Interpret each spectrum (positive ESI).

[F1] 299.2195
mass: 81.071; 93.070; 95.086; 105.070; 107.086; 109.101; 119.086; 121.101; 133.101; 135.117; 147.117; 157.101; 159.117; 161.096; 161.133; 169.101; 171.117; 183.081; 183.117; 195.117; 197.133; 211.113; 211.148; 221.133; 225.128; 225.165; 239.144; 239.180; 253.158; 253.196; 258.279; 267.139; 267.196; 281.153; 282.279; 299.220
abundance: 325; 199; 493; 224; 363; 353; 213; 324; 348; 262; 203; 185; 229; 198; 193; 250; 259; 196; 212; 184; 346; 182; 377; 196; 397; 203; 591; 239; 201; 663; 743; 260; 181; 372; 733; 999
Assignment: Ion formula C15H32NaO4+; adduct and structure open. Another ion of the same compound would help confirm this. Retention 601 s.

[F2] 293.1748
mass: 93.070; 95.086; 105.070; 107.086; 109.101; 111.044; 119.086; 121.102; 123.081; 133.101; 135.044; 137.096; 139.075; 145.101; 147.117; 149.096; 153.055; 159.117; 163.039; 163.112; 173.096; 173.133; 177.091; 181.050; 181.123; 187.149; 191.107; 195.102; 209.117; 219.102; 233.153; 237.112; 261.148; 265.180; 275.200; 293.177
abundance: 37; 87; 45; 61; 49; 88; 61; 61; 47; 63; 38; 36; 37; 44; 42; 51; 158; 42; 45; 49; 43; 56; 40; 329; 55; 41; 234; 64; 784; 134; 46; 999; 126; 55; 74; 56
assignment: -; C7H11+ (C10H14O4 lost); C8H9+ (C9H16O4 lost); C8H11+ (C9H14O4 lost); C8H13+ (C9H12O4 lost); C6H7O2+ (C11H18O2 lost); C9H11+ (C8H14O4 lost); C9H13+ (C8H12O4 lost); C8H11O+ (C9H14O3 lost); C10H13+ (C7H12O4 lost); -; -; -; C11H13+ (C6H12O4 lost); C11H15+ (C6H10O4 lost); C10H13O+ (C7H12O3 lost); C8H9O3+ (C9H16O lost); C12H15+ (C5H10O4 lost); C9H7O3+ (C8H18O lost); C11H15O+ (C6H10O3 lost); C12H13O+ (C5H12O3 lost); C13H17+ (C4H8O4 lost); C11H13O2+ (C6H12O2 lost); C9H9O4+ (C8H16 lost); C11H17O2+ (C6H8O2 lost); C14H19+ (C3H6O4 lost); C12H15O2+ (C5H10O2 lost); C11H15O3+ (C6H10O lost); C12H17O3+ (C5H8O lost); C13H15O3+ (C4H10O lost); -; C13H17O4+ (C4H8 lost); C16H21O3+ (CH4O lost); C16H25O3+ (CO lost); -; C17H25O4+ (precursor)
Assignment: Likely formula C17H24O4 ([M+H]+, ion C17H25O4+). Confidence 0.80. Retention 604 s.

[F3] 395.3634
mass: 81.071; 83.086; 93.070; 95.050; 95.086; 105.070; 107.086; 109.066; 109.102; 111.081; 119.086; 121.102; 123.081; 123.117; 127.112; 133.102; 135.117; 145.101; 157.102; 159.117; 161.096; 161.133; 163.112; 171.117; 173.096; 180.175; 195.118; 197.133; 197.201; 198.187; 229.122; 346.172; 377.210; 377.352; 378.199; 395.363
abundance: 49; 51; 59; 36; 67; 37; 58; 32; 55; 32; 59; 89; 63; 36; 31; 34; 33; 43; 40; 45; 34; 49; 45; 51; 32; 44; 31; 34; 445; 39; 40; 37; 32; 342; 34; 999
assignment: C6H9+; C6H11+; C7H9+; C6H7O+; C7H11+; C8H9+; C8H11+; C7H9O+; C8H13+; C7H11O+; C9H11+; C9H13+; C8H11O+; C9H15+; C8H15O+; C10H13+; C10H15+; C11H13+; C12H13+; C12H15+; C11H13O+; C12H17+; C11H15O+; C13H15+; C12H13O+; C12H22N+; -; C15H17+ (C9H30N2O2 lost); C12H25N2+ (C12H22O2 lost); C12H24NO+ (C12H23NO lost); -; -; -; -; -; C24H47N2O2+ (precursor)
Assignment: Tentative composition C24H47N2O2+. Confidence 0.87. Retention 602 s.

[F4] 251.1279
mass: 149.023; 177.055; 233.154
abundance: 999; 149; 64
assignment: C8H5O3+ (C6H14O lost); C10H9O3+ (C4H10O lost); -
Assignment: Likely formula C14H18O4 ([M+H]+, ion C14H19O4+). Confidence 0.99. Retention 603 s.
Structure candidates for C14H18O4 [M+H]+, most likely first: 2-O-butyl 1-O-ethyl benzene-1,2-dicarboxylate, CCCCOC(=O)c1ccccc1C(=O)OCC: 30%; 1-O-ethyl 2-O-(2-methylpropyl) benzene-1,2-dicarboxylate, CCOC(=O)c1ccccc1C(=O)OCC(C)C: 4%; none of these: 66%

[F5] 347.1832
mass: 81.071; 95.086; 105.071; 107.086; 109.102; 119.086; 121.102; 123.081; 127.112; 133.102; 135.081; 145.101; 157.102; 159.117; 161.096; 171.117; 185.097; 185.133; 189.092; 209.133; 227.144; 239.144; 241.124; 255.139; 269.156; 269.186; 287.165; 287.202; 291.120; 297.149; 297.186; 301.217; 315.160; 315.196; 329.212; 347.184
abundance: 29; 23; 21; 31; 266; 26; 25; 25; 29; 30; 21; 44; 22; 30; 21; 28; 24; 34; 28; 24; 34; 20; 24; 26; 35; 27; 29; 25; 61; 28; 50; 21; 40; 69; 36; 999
assignment: C6H9+; C7H11+; C8H9+; C8H11+; C8H13+; C9H11+; C9H13+; C8H11O+; C8H15O+; C10H13+; C9H11O+; C11H13+; C12H13+ (C6H15NaO5 lost); C12H15+ (C6H13NaO5 lost); C11H13O+ (C7H15NaO4 lost); C13H15+ (C5H13NaO5 lost); C13H13O+ (C5H15NaO4 lost); C14H17+ (C4H11NaO5 lost); C12H13O2+ (C6H15NaO3 lost); C16H17+ (C2H11NaO5 lost); C16H19O+ (C2H9NaO4 lost); C17H19O+ (CH9NaO4 lost); C16H17O2+ (C2H11NaO3 lost); C17H19O2+ (CH9NaO3 lost); -; -; C18H23O3+ (H5NaO2 lost); -; C14H20NaO5+ (C4H8 lost); -; -; -; -; -; -; C18H28NaO5+ (precursor)
Assignment: Likely formula C18H28O5 ([M+Na]+, ion C18H28NaO5+). This scan alone may not settle the call. Confidence 0.83. Retention 605 s.

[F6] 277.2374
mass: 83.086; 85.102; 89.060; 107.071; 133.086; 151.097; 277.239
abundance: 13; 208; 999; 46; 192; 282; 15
assignment: -; C6H13+ (*CCCCCC); -; C4H11O3+ (*OCCOCCO); -; C6H15O4+ (*OCCOCCOCCO); C15H33O4+ (precursor)
Assignment: [M+H]+ of C15H32O4, probably 2-[2-(2-nonoxyethoxy)ethoxy]ethanol, CCCCCCCCCOCCOCCOCCO. Class: Organooxygen compounds. Confidence 0.74. Retention 600 s.
Structure candidates for C15H32O4 [M+H]+, most likely first: 2-[2-(2-nonoxyethoxy)ethoxy]ethanol, CCCCCCCCCOCCOCCOCCO: 74%; 2-[2-[2-(2-methyloctoxy)ethoxy]ethoxy]ethanol, CCCCCCC(C)COCCOCCOCCO: 3%; none of these: 23%

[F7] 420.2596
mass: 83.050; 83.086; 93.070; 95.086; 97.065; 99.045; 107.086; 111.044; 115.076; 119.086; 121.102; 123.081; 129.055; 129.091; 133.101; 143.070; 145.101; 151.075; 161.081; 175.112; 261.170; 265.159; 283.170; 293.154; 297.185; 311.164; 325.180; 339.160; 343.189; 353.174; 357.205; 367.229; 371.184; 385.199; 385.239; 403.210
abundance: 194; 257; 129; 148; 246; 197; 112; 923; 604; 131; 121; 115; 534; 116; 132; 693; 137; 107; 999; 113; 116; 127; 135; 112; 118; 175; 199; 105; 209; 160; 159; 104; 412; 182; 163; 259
assignment: C5H7O+; C6H11+; C7H9+; C7H11+; C6H9O+; C5H7O2+; C8H11+; C6H7O2+; C6H11O2+; C9H11+; C9H13+; C8H11O+; C6H9O3+; C7H13O2+; C10H13+; C7H11O3+; C11H13+; C9H11O2+; C7H13O4+; C12H15O+; C13H25O5+ (C7H13NO3 lost); -; -; -; -; -; -; -; -; -; -; -; -; -; -; -
Assignment: Tentative composition C20H38NO8+. Confidence 0.56. Retention 599 s.

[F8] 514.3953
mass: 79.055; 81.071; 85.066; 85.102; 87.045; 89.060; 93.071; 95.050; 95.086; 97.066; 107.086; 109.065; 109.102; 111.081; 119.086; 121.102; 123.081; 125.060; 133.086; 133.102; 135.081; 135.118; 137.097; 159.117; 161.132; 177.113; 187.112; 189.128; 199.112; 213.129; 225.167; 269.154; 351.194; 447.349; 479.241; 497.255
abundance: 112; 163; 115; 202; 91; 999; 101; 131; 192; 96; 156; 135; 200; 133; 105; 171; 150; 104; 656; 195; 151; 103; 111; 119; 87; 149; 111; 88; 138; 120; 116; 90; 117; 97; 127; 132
assignment: C6H7+; C6H9+; C5H9O+; C6H13+; C4H7O2+; C4H9O2+; C7H9+; C6H7O+; C7H11+; C6H9O+; C8H11+; C7H9O+; C8H13+; C7H11O+; C9H11+; C9H13+; C8H11O+; C7H9O2+; C6H13O3+; C10H13+; C9H11O+; C10H15+; C9H13O+; C12H15+; C12H17+; C8H17O4+; C13H15O+; C13H17O+; C14H15O+; -; -; -; -; -; -; -
Assignment: Tentative composition C25H56NO9+. The call may need more than this one scan. Confidence 0.57. Retention 601 s.

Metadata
Source given for the study: environmental samples
Instrument: Q Exactive
Study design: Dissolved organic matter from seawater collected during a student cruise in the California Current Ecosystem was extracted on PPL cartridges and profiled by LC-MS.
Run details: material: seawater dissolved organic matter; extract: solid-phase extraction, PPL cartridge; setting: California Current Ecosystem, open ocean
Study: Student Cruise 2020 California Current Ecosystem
